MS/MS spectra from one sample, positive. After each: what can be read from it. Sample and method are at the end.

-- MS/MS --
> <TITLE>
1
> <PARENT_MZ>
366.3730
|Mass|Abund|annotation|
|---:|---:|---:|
|366.371|100|precursor|
|284.296|55|C18H38NO+ (C6H10 lost)|
|319.250|12||
|364.174|9||
|286.308|8||
|285.291|6||
|157.049|6||
|351.325|6||
|260.047|6||
|117.089|5||
Annotation: Tentative composition C24H48NO+. (p = 0.79). Retention time: 518 s.
Ranked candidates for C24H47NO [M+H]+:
N-cyclohexyloctadecanamide, CCCCCCCCCCCCCCCCCC(=O)NC1CCCCC1 0.12
not listed 0.88

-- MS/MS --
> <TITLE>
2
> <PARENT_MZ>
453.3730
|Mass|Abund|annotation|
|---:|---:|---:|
|453.372|100|precursor|
|393.350|29|C29H45+ (C2H4O2 lost)|
|203.179|23|C15H23+|
|191.177|11||
|263.199|11||
|137.132|8|C10H17+|
|204.183|7||
|394.358|7|C29H46+•|
|241.195|7|C18H25+|
|179.178|6||
Annotation: C31H49O2+; most likely C31H48O2 as [M+H]+. No structure assigned. (p = 0.79). Retention time: 526 s.
Ranked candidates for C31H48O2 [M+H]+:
COC(=O)C12CCC(C)(C)CC1C1=CCC3C4(C)CC=CC(C)(C)C4CCC3(C)C1(C)CC2 0.31
COC(=O)C12CCC(C)(C)CC1C1=CCC3C4(C)CCC(C)C(C)=C4CCC3(C)C1(C)CC2 0.11
COC(=O)C12CCC(C)(C)CC1C1=CCC3C4(C)CCC(C)=C(C)C4CCC3(C)C1(C)CC2 0.06
C=C(C)C1CCC2(C)C1CCC1(C)C2CC=C2C3CC(C)(C)CCC3(C(=O)OC)CCC21C 0.06
not listed 0.46

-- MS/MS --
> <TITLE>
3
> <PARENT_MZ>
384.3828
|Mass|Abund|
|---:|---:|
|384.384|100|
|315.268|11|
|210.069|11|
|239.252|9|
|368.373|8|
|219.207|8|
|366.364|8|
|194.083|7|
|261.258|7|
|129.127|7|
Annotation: Tentative composition C24H50NO2+. Retention time: 528 s.

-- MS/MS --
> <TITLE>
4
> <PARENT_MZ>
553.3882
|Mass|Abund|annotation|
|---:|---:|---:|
|553.387|100|precursor|
|313.180|31|C15H30NaO3S+|
|314.182|5||
|551.382|3||
|550.630|2||
|551.636|2||
|263.201|2|C17H27O2+|
|411.363|1||
|550.557|1||
|439.275|1||
Annotation: Tentative composition C30H58NaO5S+. (p = 0.59). Retention time: 536 s.
Ranked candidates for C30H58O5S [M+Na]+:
Didodecyl 3,3'-sulphinylbispropionate, CCCCCCCCCCCCOC(=O)CC[S+]([O-])CCC(=O)OCCCCCCCCCCCC 0.48
not listed 0.52

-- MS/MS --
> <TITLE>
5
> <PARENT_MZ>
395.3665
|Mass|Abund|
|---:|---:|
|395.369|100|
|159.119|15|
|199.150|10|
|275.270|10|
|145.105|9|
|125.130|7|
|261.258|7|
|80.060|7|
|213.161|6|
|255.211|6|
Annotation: No confident match or formula. Retention time: 541 s.

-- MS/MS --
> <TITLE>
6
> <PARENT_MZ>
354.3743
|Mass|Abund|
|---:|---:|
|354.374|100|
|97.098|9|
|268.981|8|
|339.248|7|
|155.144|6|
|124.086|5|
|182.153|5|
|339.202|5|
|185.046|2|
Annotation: Tentative composition C23H48NO+. A better scan would help confirm this. Retention time: 543 s.

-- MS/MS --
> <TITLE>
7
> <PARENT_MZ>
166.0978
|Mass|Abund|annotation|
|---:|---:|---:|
|166.099|100|precursor|
|124.087|25|C6H10N3+ (C2H2O lost)|
|125.086|13||
|107.052|5||
Annotation: C8H12N3O+; most likely C8H11N3O as [M+H]+. No structure assigned. A better scan would help confirm this. (p = 0.71). Retention time: 549 s.
Ranked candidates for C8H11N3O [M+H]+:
N-(2,5-dimethylpyrimidin-4-yl)acetamide, CC(=O)Nc1nc(C)ncc1C (in silico) 0.06
CC(=O)Nc1cnc(C)nc1C (in silico) 0.03
CC(=O)Nc1nc(C)cnc1C (in silico) 0.03
not listed 0.88

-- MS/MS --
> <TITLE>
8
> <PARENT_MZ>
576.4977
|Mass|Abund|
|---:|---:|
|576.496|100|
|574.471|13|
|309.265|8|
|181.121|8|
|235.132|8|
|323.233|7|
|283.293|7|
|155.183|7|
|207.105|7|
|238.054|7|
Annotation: The ion is C34H67NNaO4+. This ion alone may not settle the call. Retention time: 554 s.

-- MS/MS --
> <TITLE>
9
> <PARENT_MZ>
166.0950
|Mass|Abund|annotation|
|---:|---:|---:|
|166.097|100|precursor|
|124.088|17|C6H10N3+ (H3NaO lost)|
|83.058|5|C2H8N2Na+ (C4H5NO lost)|
|125.090|3||
Annotation: Tentative composition C6H13N3NaO+. A better scan would help confirm this. (p = 0.76). Retention time: 566 s.

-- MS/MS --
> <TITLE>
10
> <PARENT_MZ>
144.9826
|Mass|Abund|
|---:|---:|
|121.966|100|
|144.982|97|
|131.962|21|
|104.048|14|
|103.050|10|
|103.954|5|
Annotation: Tentative composition C5H2N2NaS+. A better scan would help confirm this. Much of the strong signal is not assigned to this ion. Retention time: 571 s.

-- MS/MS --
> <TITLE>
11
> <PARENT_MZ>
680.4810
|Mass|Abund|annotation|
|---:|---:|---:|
|663.458|100|C42H64O4P+ (NH3 lost)|
|495.263|50|C30H40O4P+ (C12H27N lost)|
|551.329|37|C34H48O4P+ (C8H19N lost)|
|664.459|34||
|439.207|32|C26H32O4P+|
|608.398|30|C38H57O4P+•|
|607.388|27|C38H56O4P+ (C4H11N lost)|
|327.075|27||
|496.272|25|C30H41O4P+•|
|552.334|19|C34H49O4P+•|
Annotation: [M+NH4]+ of C42H63O4P, probably Tris(2,4-di-tert-butylphenyl)phosphate, CC(C)(C)c1ccc(OP(=O)(Oc2ccc(C(C)(C)C)cc2C(C)(C)C)Oc2ccc(C(C)(C)C)cc2C(C)(C)C)c(C(C)(C)C)c1. Class: Organic phosphoric acids and derivatives. (p = 0.76). Retention time: 591 s.
Ranked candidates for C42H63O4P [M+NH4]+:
Tris(2,4-di-tert-butylphenyl)phosphate, CC(C)(C)c1ccc(OP(=O)(Oc2ccc(C(C)(C)C)cc2C(C)(C)C)Oc2ccc(C(C)(C)C)cc2C(C)(C)C)c(C(C)(C)C)c1 0.76
not listed 0.24

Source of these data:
Species: Homo sapiens
Instrument: maXis
Preparation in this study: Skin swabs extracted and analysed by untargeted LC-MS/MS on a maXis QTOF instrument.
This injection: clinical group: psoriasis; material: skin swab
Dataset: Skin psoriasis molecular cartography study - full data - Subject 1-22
